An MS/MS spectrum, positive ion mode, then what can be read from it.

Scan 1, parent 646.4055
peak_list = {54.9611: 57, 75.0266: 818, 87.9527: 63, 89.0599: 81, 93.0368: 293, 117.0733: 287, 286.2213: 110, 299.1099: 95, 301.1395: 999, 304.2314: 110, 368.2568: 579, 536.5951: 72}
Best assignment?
Best ion formula, uncertain: C40H56NO6+. This ion alone may not settle the call. Much of the strong signal is not assigned to this ion. It comes off at 602 s.

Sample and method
The study covers: Bacteria, Fungi
MS platform: Q Exactive Plus
Preparation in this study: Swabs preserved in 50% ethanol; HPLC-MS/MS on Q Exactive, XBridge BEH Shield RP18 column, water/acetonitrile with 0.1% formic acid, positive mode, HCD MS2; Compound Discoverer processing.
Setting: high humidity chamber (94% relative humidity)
Material: building material coupon swab
Study: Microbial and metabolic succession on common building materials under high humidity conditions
Keywords: metabolomics, built environment
MassIVE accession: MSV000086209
